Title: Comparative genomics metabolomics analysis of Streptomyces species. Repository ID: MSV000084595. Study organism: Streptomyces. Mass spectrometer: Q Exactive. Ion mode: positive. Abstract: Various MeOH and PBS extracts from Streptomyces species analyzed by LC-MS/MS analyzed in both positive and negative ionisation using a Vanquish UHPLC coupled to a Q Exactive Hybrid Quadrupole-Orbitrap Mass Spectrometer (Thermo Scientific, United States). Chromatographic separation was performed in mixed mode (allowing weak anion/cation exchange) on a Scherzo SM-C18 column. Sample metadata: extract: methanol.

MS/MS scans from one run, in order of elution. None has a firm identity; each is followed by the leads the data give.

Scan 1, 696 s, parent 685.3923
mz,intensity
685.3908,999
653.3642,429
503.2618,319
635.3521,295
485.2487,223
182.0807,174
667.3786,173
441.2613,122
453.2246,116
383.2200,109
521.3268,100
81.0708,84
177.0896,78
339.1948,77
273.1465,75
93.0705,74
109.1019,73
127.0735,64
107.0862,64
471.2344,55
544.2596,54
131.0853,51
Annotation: Ion C37H58NaO10+, likely [M+Na]+ of C37H58O10; structure open.

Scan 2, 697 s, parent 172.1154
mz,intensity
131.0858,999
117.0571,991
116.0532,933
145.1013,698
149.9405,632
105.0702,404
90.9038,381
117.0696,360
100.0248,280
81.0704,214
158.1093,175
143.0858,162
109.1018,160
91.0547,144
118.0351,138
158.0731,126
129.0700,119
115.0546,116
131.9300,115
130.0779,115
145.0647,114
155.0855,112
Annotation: Tentative composition C9H18NS+. This spectrum alone may not be enough to confirm it. Much of the strong signal is not assigned to this ion.

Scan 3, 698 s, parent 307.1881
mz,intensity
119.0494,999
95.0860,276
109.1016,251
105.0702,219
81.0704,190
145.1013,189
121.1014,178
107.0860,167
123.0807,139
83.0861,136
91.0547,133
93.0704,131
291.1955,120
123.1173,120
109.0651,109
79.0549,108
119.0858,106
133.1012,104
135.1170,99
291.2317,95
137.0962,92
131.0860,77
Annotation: Ion C16H28NaO4+, likely [M+Na]+ of C16H28O4; structure open. Confidence 0.81.
Annotated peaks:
145.1013: C11H13+
137.0962: C9H13O+
135.1170: C10H15+
133.1012: C10H13+
131.0860: C10H11+
123.1173: C9H15+
123.0807: C8H11O+
121.1014: C9H13+
119.0858: C9H11+
119.0494: C8H7O+
109.1016: C8H13+
109.0651: C7H9O+
107.0860: C8H11+
105.0702: C8H9+
95.0860: C7H11+
93.0704: C7H9+
91.0547: C7H7+
83.0861: C6H11+
81.0704: C6H9+
79.0549: C6H7+

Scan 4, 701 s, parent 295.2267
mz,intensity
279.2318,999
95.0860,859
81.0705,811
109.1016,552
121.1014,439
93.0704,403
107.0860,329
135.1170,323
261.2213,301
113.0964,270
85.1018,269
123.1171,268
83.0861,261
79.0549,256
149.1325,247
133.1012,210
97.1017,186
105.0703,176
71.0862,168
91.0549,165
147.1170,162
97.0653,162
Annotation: The ion is C18H31O3+. Confidence 1.00.
Annotated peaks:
149.1325: C11H17+
147.1170: C11H15+
135.1170: C10H15+
133.1012: C10H13+
123.1171: C9H15+
121.1014: C9H13+
113.0964: C7H13O+
109.1016: C8H13+
107.0860: C8H11+
105.0703: C8H9+
97.1017: C7H13+
97.0653: C6H9O+
95.0860: C7H11+
93.0704: C7H9+
91.0549: C7H7+
85.1018: C6H13+
83.0861: C6H11+
81.0705: C6H9+
79.0549: C6H7+
71.0862: C5H11+

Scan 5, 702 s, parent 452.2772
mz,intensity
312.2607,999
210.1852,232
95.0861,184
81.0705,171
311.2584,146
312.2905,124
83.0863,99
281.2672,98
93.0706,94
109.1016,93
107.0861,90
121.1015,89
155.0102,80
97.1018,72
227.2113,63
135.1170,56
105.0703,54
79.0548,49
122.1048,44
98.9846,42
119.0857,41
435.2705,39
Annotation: The ion is C21H43NO7P+. This scan alone may not settle the call.

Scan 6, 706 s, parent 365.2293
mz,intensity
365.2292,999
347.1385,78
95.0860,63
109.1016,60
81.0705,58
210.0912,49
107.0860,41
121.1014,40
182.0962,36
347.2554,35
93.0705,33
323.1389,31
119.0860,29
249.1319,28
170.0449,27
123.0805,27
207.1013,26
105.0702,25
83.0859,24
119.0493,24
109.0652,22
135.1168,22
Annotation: By mass alone: 135.1168 C10H15+, 123.0805 C8H11O+, 121.1014 C9H13+, 119.0860 C9H11+, 109.1016 C8H13+, 109.0652 C7H9O+, 107.0860 C8H11+, 105.0702 C8H9+, 95.0860 C7H11+, 93.0705 C7H9+, 83.0859 C6H11+, 81.0705 C6H9+.

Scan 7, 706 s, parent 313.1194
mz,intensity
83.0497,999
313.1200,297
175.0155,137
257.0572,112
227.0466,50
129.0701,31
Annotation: Neutral losses: C4H8 to 257.0572. By mass alone: 83.0497 C5H7O+. Ranked ion formulas (unconfirmed): C15H22O5P+ (93% of fragment height).

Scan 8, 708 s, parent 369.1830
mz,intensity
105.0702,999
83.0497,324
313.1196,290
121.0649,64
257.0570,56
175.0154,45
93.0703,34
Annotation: By mass alone: 121.0649 C8H9O+, 105.0702 C8H9+, 83.0497 C5H7O+.

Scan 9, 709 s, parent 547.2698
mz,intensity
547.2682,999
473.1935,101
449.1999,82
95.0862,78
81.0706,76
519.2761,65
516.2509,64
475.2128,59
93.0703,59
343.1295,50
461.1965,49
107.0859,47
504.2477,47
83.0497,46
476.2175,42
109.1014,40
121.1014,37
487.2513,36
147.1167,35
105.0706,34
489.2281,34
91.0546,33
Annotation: Neutral losses: CO to 519.2761, C2H4O2 to 487.2513. By mass alone: 147.1167 C11H15+, 121.1014 C9H13+, 109.1014 C8H13+, 107.0859 C8H11+, 105.0706 C8H9+, 95.0862 C7H11+, 93.0703 C7H9+, 91.0546 C7H7+, 83.0497 C5H7O+, 81.0706 C6H9+.

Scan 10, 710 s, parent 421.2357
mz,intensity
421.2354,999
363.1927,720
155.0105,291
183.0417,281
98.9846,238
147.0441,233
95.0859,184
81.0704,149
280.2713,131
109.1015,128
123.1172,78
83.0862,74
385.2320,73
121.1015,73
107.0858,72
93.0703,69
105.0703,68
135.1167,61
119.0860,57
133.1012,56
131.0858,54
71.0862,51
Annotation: Tentative composition C20H38O7P+. Confidence 0.58.
Annotated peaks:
421.2354: C20H38O7P+ (precursor)
183.0417: C5H12O5P+
155.0105: C3H8O5P+
147.0441: C9H7O2+
135.1167: C10H15+
133.1012: C10H13+
131.0858: C10H11+
123.1172: C9H15+
121.1015: C9H13+
119.0860: C9H11+
109.1015: C8H13+
107.0858: C8H11+
105.0703: C8H9+
98.9846: H4O4P+
95.0859: C7H11+
93.0703: C7H9+
83.0862: C6H11+
81.0704: C6H9+
71.0862: C5H11+

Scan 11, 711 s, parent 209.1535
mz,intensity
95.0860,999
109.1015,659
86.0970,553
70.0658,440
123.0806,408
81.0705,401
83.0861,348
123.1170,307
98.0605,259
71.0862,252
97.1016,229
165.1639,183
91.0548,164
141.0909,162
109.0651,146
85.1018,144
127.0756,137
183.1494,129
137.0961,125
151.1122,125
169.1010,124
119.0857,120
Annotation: Neutral losses: CO2 to 165.1639, C5H8 to 141.0909. By mass alone: 165.1639 C12H21+, 151.1122 C10H15O+, 141.0909 C8H13O2+, 137.0961 C9H13O+, 127.0756 C7H11O2+, 123.1170 C9H15+, 123.0806 C8H11O+, 119.0857 C9H11+, 109.1015 C8H13+, 109.0651 C7H9O+, 97.1016 C7H13+, 95.0860 C7H11+, 91.0548 C7H7+, 86.0970 C5H12N+, 85.1018 C6H13+, 83.0861 C6H11+, 81.0705 C6H9+, 71.0862 C5H11+.

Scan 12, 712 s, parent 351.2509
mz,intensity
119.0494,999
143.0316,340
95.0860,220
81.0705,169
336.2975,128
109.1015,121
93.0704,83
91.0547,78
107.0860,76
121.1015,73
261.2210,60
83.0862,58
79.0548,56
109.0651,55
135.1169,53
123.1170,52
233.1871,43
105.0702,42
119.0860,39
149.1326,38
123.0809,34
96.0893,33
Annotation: By mass alone: 135.1169 C10H15+, 123.1170 C9H15+, 121.1015 C9H13+, 109.1015 C8H13+, 109.0651 C7H9O+, 107.0860 C8H11+, 95.0860 C7H11+, 93.0704 C7H9+, 91.0547 C7H7+, 83.0862 C6H11+, 81.0705 C6H9+, 79.0548 C6H7+. Ranked ion formulas (unconfirmed): C19H36NaO4+ (88% of fragment height).

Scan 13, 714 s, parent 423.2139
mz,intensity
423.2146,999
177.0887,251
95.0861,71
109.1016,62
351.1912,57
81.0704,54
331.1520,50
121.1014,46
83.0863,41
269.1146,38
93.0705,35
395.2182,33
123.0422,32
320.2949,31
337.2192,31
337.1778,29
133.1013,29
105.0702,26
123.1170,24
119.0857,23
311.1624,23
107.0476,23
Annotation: Ranked ion formulas (unconfirmed): C24H32NaO5+ (77% of fragment height). If right, neutral C24H32O5, [M+Na]+. Under C24H32NaO5+: main product ions: 337.1778 C20H26NaO3+, 331.1520 C17H24NaO5+, 311.1624 C18H24NaO3+, 269.1146 C15H18NaO3+, 177.0887 C9H14NaO2+, 133.1013 C10H13+, 123.1170 C9H15+, 123.0422 C5H8NaO2+, 121.1014 C9H13+, 119.0857 C9H11+, 109.1016 C8H13+, 107.0476 C5H8NaO+, 105.0702 C8H9+, 95.0861 C7H11+, 93.0705 C7H9+, 83.0863 C6H11+, 81.0704 C6H9+.

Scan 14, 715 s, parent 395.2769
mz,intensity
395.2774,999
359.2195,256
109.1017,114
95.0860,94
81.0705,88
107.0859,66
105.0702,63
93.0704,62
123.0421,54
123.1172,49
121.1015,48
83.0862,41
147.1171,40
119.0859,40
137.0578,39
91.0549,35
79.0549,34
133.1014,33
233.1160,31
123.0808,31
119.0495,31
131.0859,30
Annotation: Tentative composition C19H35N6O3+. Another ion of the same compound would help confirm this. Confidence 0.88.
Annotated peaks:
395.2774: C19H35N6O3+ (precursor)
233.1160: C12H15N3O2+•
147.1171: C11H15+
133.1014: C10H13+
131.0859: C10H11+
123.1172: C9H15+
123.0808: C8H11O+
121.1015: C9H13+
119.0859: C9H11+
119.0495: C8H7O+
109.1017: C8H13+
107.0859: C8H11+
105.0702: C8H9+
95.0860: C7H11+
93.0704: C7H9+
91.0549: C7H7+
83.0862: C6H11+
81.0705: C6H9+
79.0549: C6H7+

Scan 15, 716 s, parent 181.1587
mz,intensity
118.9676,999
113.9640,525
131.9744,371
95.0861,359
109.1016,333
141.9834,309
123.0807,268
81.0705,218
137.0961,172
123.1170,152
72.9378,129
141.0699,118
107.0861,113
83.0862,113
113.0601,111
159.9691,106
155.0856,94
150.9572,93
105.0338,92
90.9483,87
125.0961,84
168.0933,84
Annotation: Ion C12H21O+, likely [M+H]+ of C12H20O; structure open. Much of the strong signal is not assigned to this ion.

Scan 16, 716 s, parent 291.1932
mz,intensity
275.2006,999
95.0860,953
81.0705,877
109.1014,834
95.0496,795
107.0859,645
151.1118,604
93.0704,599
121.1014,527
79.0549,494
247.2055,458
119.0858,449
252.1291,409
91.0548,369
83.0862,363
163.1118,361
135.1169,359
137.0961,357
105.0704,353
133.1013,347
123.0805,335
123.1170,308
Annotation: Tentative composition C16H28NaO3+. May be an in-source fragment. Confidence 0.74.
Annotated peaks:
163.1118: C11H15O+
151.1118: C10H15O+
137.0961: C9H13O+
135.1169: C10H15+
133.1013: C10H13+
123.1170: C9H15+
123.0805: C8H11O+
121.1014: C9H13+
119.0858: C9H11+
109.1014: C8H13+
107.0859: C8H11+
105.0704: C8H9+
95.0860: C7H11+
95.0496: C6H7O+
93.0704: C7H9+
91.0548: C7H7+
83.0862: C6H11+
81.0705: C6H9+
79.0549: C6H7+

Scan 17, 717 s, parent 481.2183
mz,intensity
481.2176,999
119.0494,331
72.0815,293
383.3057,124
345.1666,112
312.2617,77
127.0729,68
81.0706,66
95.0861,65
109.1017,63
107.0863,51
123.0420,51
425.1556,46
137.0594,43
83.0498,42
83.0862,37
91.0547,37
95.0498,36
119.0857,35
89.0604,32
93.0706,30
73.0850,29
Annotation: Neutral losses: C4H8 to 425.1556. By mass alone: 119.0857 C9H11+, 109.1017 C8H13+, 107.0863 C8H11+, 95.0861 C7H11+, 95.0498 C6H7O+, 93.0706 C7H9+, 91.0547 C7H7+, 89.0604 C4H9O2+, 83.0862 C6H11+, 83.0498 C5H7O+, 72.0815 C4H10N+.

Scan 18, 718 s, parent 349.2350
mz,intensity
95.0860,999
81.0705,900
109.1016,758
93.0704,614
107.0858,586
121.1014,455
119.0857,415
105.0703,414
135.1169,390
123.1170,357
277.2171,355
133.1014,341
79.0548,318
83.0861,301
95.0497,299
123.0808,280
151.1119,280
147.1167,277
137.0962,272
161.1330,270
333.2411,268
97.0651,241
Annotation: Tentative composition C19H34NaO4+. Another ion of the same compound would help confirm this. Confidence 0.80.
Annotated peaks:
277.2171: C18H29O2+ (loss of CH5NaO2)
161.1330: C12H17+
151.1119: C10H15O+
147.1167: C11H15+
137.0962: C9H13O+
135.1169: C10H15+
133.1014: C10H13+
123.1170: C9H15+
123.0808: C8H11O+
121.1014: C9H13+
119.0857: C9H11+
109.1016: C8H13+
107.0858: C8H11+
105.0703: C8H9+
97.0651: C6H9O+
95.0860: C7H11+
95.0497: C6H7O+
93.0704: C7H9+
83.0861: C6H11+
81.0705: C6H9+
79.0548: C6H7+

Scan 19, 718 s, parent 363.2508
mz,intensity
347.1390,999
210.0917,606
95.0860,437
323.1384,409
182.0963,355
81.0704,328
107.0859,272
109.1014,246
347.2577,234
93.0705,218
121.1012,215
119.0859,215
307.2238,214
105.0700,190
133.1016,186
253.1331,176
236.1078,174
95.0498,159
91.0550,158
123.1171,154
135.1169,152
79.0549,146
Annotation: By mass alone: 135.1169 C10H15+, 133.1016 C10H13+, 123.1171 C9H15+, 121.1012 C9H13+, 119.0859 C9H11+, 109.1014 C8H13+, 107.0859 C8H11+, 105.0700 C8H9+, 95.0860 C7H11+, 95.0498 C6H7O+, 93.0705 C7H9+, 91.0550 C7H7+, 81.0704 C6H9+, 79.0549 C6H7+.

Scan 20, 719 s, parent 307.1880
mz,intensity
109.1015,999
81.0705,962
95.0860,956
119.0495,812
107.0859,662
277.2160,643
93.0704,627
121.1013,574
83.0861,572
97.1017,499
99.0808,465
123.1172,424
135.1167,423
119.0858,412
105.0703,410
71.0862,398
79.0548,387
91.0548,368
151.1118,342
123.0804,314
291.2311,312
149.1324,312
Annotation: Ion C16H28NaO4+, likely [M+Na]+ of C16H28O4; structure open. Confidence 0.80.
Annotated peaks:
151.1118: C10H15O+
149.1324: C11H17+
135.1167: C10H15+
123.1172: C9H15+
123.0804: C8H11O+
121.1013: C9H13+
119.0858: C9H11+
119.0495: C8H7O+
109.1015: C8H13+
107.0859: C8H11+
105.0703: C8H9+
99.0808: C6H11O+
97.1017: C7H13+
95.0860: C7H11+
93.0704: C7H9+
91.0548: C7H7+
83.0861: C6H11+
81.0705: C6H9+
79.0548: C6H7+
71.0862: C5H11+

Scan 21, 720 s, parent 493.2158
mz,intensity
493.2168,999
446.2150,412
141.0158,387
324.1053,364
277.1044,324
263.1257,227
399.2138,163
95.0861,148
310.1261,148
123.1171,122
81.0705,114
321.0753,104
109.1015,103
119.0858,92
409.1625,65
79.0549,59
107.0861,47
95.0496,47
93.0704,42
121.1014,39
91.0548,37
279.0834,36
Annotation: Ion C22H34N2NaO9+, likely [M+Na]+ of C22H34N2O9; structure open. Confidence 0.77.
Annotated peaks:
493.2168: C22H34N2NaO9+ (precursor)
399.2138: C19H31N2O7+ (loss of C3H3NaO2)
324.1053: C13H19NNaO7+
310.1261: C13H21NNaO6+
279.0834: C9H15N2O8+
263.1257: C13H20NaO4+
141.0158: C4H6NaO4+
123.1171: C9H15+
121.1014: C9H13+
119.0858: C9H11+
109.1015: C8H13+
107.0861: C8H11+
95.0861: C7H11+
95.0496: C6H7O+
93.0704: C7H9+
91.0548: C7H7+
81.0705: C6H9+
79.0549: C6H7+

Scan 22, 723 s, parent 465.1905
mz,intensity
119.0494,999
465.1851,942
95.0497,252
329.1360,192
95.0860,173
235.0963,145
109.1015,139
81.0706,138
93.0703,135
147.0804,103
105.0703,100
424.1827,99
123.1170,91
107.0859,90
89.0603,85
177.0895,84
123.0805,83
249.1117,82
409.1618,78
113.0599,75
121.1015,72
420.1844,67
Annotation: By mass alone: 147.0804 C10H11O+, 123.1170 C9H15+, 123.0805 C8H11O+, 121.1015 C9H13+, 113.0599 C6H9O2+, 109.1015 C8H13+, 107.0859 C8H11+, 105.0703 C8H9+, 95.0860 C7H11+, 95.0497 C6H7O+, 93.0703 C7H9+, 89.0603 C4H9O2+, 81.0706 C6H9+.
